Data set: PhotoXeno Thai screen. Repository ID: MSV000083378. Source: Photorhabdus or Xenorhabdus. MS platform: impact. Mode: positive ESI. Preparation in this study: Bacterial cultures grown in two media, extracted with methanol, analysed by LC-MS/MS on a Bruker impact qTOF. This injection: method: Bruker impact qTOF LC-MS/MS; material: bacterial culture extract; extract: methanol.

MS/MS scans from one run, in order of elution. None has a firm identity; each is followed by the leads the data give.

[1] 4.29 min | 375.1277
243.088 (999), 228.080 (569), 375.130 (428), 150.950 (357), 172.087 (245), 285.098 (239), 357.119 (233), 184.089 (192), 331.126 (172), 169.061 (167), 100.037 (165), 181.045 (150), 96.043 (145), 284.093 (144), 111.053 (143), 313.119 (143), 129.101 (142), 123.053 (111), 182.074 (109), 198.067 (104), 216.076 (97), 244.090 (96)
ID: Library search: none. No formula scored well. Losses from the precursor: H2O to 357.119, C5H8O4 to 243.088.

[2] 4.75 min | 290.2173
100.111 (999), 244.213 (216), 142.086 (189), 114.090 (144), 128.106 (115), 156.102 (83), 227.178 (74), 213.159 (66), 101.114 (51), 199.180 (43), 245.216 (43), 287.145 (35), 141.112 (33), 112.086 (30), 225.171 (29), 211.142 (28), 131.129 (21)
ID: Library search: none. Tentative formulas, best first: C17H28N3O+, score 0.12. Losses from the precursor: CH2O2 to 244.213. Fragments with one fitting formula: 100.111 C6H14N+.

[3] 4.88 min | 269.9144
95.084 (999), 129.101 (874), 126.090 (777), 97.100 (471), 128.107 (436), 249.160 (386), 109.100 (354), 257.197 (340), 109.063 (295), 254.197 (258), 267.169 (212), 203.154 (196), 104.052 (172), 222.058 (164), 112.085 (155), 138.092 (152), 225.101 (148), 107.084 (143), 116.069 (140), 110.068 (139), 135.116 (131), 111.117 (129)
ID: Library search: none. No formula scored well.

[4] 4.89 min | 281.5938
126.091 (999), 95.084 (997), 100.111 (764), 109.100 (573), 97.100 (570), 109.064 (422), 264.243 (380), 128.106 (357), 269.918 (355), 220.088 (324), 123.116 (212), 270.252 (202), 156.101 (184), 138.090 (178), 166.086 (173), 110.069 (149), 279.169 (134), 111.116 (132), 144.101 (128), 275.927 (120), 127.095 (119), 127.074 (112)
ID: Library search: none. No formula scored well.

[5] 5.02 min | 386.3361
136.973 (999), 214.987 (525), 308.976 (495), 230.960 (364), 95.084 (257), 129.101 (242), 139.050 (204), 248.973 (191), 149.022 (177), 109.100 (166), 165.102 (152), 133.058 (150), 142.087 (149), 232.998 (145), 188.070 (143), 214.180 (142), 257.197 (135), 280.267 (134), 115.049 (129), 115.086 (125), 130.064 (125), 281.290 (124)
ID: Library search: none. No formula scored well. Fragments with one fitting formula: 115.086 C5H11N2O+.

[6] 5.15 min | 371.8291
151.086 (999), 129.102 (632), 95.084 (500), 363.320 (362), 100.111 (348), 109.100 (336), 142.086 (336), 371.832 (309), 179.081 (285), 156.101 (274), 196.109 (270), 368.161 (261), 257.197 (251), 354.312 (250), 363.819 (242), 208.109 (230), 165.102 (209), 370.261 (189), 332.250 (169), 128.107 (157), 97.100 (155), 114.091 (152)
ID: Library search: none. No formula scored well. Fragments with one fitting formula: 100.111 C6H14N+, 97.100 C7H13+.

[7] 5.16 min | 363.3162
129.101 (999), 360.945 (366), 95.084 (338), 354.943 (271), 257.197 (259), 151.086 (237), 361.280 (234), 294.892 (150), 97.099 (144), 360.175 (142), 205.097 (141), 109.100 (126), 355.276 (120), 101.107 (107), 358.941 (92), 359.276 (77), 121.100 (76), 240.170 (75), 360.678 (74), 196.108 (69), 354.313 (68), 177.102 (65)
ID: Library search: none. No formula scored well. Fragments with one fitting formula: 101.107 C5H13N2+, 97.099 C7H13+.

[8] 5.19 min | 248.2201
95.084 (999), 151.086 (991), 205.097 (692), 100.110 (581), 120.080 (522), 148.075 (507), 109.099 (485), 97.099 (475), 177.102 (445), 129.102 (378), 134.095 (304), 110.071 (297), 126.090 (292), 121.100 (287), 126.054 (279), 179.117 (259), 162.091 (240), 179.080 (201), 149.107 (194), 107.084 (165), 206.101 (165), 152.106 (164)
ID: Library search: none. No formula scored well. Fragments with one fitting formula: 100.110 C6H14N+.

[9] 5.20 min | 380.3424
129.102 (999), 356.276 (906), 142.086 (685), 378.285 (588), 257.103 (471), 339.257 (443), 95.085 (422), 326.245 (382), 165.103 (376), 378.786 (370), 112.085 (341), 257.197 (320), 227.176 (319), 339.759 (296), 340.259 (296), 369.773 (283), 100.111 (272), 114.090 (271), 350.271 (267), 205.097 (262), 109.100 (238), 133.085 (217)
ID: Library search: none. No formula scored well. Fragments with one fitting formula: 100.111 C6H14N+.

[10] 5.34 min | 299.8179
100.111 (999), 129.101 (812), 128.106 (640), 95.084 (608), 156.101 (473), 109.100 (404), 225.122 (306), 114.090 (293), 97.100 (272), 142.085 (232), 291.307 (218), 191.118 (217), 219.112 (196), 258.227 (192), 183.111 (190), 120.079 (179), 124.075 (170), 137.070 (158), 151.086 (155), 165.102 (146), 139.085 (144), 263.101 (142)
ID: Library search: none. No formula scored well. Fragments with one fitting formula: 97.100 C7H13+.

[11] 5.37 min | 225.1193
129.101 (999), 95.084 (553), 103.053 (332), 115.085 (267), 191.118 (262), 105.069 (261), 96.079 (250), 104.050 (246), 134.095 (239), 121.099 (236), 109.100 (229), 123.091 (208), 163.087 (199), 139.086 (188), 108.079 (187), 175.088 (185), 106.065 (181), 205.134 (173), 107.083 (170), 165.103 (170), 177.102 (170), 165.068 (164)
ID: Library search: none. Tentative formulas, best first: C11H17N2O3+, score 0.11. Losses from the precursor: C5H7NO3 to 96.079. Fragments with one fitting formula: 115.085 C5H11N2O+.

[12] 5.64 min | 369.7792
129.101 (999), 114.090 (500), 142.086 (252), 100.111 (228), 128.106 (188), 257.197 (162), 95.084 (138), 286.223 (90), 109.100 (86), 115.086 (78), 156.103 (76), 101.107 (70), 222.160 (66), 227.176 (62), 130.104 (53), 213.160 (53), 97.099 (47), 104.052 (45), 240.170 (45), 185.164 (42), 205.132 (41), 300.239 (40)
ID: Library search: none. No formula scored well. Fragments with one fitting formula: 156.103 C8H14NO2+, 115.086 C5H11N2O+, 101.107 C5H13N2+, 100.111 C6H14N+.

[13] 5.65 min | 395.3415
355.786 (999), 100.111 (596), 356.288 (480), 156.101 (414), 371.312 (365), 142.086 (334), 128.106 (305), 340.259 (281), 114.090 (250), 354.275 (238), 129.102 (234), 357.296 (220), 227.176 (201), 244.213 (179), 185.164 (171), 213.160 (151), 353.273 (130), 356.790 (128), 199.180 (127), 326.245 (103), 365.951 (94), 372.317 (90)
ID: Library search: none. No formula scored well. Fragments with one fitting formula: 100.111 C6H14N+.

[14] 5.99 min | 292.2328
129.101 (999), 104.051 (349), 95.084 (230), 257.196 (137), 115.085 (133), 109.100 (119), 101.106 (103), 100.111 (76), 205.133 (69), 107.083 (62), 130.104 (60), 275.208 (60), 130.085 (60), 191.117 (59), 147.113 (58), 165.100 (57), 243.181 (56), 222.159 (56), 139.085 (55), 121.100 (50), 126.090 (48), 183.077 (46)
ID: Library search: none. No formula scored well. Losses from the precursor: H2O + NH3 to 257.196. Fragments with one fitting formula: 115.085 C5H11N2O+, 101.106 C5H13N2+, 100.111 C6H14N+.

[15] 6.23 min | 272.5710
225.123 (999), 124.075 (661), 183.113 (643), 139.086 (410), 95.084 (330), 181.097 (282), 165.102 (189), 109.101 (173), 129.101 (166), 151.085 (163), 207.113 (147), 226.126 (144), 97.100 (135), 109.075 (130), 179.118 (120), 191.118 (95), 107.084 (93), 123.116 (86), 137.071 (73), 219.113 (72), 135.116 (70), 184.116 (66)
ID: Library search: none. No formula scored well.

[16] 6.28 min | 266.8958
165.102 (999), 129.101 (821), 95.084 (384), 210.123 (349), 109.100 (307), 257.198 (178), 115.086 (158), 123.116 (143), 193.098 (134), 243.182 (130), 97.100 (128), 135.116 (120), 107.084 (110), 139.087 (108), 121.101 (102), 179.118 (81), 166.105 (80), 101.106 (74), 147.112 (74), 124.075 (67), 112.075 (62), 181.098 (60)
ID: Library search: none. No formula scored well.

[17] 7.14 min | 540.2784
285.123 (999), 211.144 (719, C11H19N2O2+), 159.092 (673, C10H11N2+), 302.150 (637), 239.139 (470), 241.118 (460), 116.069 (412, C5H10NO2+), 170.060 (256, C11H8NO+), 286.126 (156), 427.197 (131), 257.129 (126), 144.080 (101, C10H10N+), 425.218 (101, C23H29N4O4+), 130.064 (94, C9H8N+), 114.054 (90, C5H8NO2+), 512.286 (88, C27H38N5O5+), 212.147 (85), 540.282 (80, C28H38N5O6+ (precursor)), 303.153 (79), 160.095 (76), 397.224 (75), 410.171 (73)
ID: Ion C28H38N5O6+, likely [M+H]+ of C28H37N5O6; structure open.

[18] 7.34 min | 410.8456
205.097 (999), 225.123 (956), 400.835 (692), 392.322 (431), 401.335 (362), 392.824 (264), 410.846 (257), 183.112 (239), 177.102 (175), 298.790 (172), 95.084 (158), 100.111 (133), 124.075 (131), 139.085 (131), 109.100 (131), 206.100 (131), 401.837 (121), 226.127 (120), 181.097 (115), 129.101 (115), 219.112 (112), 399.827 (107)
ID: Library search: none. No formula scored well. Fragments with one fitting formula: 100.111 C6H14N+.

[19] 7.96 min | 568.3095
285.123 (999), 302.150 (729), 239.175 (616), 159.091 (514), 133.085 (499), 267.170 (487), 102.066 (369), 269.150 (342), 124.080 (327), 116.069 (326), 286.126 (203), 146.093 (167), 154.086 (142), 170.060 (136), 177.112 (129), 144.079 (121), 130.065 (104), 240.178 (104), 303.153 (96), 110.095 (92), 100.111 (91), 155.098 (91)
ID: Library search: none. No formula scored well. Fragments with one fitting formula: 116.069 C5H10NO2+, 100.111 C6H14N+.

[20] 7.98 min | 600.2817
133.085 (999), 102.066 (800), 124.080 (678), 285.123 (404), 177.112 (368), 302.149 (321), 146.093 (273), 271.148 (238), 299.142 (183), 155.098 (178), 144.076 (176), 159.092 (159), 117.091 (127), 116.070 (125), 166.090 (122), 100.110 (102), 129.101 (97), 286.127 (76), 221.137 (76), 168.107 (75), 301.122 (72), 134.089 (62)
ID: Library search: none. No formula scored well. Fragments with one fitting formula: 116.070 C5H10NO2+, 100.110 C6H14N+.

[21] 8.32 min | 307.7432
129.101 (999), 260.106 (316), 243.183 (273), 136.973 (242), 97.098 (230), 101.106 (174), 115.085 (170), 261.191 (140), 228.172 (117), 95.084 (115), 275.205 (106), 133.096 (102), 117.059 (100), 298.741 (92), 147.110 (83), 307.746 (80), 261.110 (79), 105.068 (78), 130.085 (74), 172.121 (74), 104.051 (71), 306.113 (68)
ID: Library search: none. No formula scored well. Fragments with one fitting formula: 101.106 C5H13N2+.

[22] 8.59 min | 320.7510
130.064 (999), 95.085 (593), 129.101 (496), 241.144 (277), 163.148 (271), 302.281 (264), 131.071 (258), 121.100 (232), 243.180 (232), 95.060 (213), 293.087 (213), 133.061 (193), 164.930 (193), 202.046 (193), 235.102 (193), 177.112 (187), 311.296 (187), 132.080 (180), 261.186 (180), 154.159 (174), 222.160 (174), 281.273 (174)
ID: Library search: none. No formula scored well.
